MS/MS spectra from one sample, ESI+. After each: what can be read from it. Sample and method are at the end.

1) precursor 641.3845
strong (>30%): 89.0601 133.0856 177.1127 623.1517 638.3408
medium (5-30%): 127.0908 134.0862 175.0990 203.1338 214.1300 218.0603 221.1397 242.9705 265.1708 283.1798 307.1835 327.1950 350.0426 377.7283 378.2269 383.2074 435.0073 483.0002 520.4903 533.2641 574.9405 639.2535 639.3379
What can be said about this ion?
Small ions: 133.0856 C6H13O3+, 89.0601 C4H9O2+. Observed at 3.4 min.

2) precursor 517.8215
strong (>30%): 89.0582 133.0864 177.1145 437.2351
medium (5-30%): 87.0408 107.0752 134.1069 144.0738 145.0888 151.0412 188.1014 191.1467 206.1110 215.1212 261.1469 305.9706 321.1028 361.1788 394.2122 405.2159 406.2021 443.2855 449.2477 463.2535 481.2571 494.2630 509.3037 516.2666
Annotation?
Small ions: 133.0864 C6H13O3+. Observed at 3.2 min.

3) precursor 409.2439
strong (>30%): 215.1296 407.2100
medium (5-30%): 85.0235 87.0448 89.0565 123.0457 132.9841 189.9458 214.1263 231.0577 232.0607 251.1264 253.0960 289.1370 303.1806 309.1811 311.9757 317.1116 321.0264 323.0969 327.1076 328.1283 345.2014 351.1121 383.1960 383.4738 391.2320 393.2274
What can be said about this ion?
Best ion formula, uncertain: C19H37O9+. This scan alone may not settle the call. Observed at 3.5 min.

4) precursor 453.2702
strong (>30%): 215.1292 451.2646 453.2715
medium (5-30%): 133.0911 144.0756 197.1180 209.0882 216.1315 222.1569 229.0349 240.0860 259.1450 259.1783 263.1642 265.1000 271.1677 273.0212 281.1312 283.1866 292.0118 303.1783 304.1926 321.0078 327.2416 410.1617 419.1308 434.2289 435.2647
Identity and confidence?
Best ion formula, uncertain: C21H41O10+. This scan alone may not settle the call. Observed at 3.6 min.

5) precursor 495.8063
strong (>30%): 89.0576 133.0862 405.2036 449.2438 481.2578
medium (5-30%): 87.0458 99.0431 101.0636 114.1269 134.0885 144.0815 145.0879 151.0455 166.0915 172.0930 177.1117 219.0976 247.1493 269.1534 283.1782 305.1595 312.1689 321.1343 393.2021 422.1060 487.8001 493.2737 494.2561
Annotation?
Small ions: 133.0862 C6H13O3+, 114.1269 C7H16N+. Observed at 3.2 min.

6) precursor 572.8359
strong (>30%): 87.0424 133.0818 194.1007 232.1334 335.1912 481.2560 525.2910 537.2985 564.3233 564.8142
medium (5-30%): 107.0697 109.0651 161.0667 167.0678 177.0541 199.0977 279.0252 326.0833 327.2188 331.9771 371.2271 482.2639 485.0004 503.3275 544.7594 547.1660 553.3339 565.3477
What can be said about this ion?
Small ions: 109.0651 C7H9O+, 107.0697 C4H11O3+. Observed at 3.3 min.

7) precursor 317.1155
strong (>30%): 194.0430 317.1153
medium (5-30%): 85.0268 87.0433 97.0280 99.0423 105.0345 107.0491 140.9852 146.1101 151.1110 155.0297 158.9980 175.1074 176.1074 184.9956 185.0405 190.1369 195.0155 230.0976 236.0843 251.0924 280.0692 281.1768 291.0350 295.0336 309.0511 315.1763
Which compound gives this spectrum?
Best ion formula, uncertain: C19H18NaO3+. This ion alone may not settle the call. Observed at 3.5 min.

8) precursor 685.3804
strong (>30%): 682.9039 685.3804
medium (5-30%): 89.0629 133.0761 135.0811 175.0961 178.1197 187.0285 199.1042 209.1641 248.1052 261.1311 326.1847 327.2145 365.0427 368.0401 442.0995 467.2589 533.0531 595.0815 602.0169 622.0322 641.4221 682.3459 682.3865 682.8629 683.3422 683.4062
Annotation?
Best ion formula, uncertain: C30H62NaO13S+. This ion alone may not settle the call. Observed at 3.4 min.

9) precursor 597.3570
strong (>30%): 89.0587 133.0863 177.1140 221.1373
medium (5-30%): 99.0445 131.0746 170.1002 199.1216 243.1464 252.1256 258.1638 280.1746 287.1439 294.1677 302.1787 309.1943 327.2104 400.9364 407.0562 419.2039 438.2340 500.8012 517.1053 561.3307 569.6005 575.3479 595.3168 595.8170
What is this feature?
Small ions: 133.0863 C6H13O3+, 99.0445 C5H7O2+. Observed at 3.3 min.

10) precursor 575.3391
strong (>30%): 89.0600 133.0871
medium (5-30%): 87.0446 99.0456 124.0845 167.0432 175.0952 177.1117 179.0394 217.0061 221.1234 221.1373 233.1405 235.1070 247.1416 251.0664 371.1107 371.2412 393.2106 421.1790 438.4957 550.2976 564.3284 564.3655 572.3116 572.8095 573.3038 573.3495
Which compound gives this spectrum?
Small ions: 89.0600 C4H9O2+, 87.0446 C4H7O2+. Observed at 3.3 min.

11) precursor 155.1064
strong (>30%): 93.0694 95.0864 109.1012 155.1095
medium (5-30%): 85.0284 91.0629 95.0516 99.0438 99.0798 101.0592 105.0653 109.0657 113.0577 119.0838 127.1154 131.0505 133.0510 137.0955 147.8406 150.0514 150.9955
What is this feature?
Losses from the precursor: H2O to 137.0955, CH2O2 to 109.1012, C4H8 to 99.0438. Small ions: 109.1012 C8H13+, 99.0438 C5H7O2+, 93.0694 C7H9+, 85.0284 C4H5O2+. Observed at 3.4 min.

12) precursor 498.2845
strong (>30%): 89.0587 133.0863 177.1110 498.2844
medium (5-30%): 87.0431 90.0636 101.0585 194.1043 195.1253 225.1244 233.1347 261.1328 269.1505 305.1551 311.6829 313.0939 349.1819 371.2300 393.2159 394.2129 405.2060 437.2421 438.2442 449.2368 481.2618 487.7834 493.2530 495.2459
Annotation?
Best ion formula, uncertain: C29H40NO6+. This scan alone may not settle the call. Observed at 3.1 min.
Annotated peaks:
  498.2844: C29H40NO6+ precursor
  405.2060: C26H29O4+
  394.2129: C25H30O4+•
  349.1819: C26H23N+•
  261.1328: C12H21O6+
  195.1253: C11H17NO2+•
  87.0431: C4H7O2+

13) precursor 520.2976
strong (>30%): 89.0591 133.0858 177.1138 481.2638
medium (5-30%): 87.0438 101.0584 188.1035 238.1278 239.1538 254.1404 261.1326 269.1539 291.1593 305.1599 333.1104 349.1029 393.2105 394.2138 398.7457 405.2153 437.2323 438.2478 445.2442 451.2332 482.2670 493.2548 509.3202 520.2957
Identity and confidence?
Small ions: 133.0858 C6H13O3+, 89.0591 C4H9O2+, 87.0438 C4H7O2+. Observed at 3.2 min.

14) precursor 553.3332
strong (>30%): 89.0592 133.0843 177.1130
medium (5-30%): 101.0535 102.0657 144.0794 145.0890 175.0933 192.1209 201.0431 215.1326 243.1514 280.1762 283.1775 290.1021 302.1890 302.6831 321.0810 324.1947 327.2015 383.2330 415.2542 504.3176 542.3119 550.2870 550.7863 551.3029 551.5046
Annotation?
Small ions: 102.0657 C3H8N3O+, 89.0592 C4H9O2+. Observed at 3.3 min.

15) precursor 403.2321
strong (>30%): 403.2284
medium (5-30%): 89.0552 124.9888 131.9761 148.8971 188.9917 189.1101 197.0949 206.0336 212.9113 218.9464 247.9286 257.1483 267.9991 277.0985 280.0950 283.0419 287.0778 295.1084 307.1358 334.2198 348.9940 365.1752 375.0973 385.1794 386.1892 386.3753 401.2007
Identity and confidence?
Best ion formula, uncertain: C24H35O3S+. This scan alone may not settle the call. Observed at 3.3 min.

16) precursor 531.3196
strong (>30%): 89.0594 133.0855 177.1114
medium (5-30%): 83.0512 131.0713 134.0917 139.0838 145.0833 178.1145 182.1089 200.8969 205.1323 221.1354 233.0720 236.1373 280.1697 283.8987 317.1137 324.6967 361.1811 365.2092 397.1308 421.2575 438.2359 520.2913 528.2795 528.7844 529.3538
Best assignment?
Small ions: 133.0855 C6H13O3+, 89.0594 C4H9O2+. Observed at 3.2 min.

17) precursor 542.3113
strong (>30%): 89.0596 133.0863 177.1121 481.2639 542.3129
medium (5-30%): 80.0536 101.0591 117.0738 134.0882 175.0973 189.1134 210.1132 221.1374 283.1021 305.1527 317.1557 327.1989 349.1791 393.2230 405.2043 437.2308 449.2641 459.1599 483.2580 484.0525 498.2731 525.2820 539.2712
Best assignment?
Small ions: 133.0863 C6H13O3+, 89.0596 C4H9O2+. Observed at 3.2 min.

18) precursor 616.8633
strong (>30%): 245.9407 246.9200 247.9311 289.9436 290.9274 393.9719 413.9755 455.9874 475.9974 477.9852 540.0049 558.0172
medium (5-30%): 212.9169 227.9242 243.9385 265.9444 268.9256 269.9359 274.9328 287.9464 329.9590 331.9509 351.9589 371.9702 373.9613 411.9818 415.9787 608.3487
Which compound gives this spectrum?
Likely inorganic or metal-containing ion. This scan alone may not settle the call. Observed at 3.3 min.

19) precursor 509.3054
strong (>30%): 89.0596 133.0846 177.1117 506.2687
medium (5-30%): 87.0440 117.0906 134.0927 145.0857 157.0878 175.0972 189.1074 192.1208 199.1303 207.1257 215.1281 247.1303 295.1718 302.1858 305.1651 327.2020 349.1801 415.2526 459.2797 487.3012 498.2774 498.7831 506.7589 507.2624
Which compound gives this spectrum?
Small ions: 145.0857 C7H13O3+, 89.0596 C4H9O2+, 87.0440 C4H7O2+. Observed at 3.2 min.
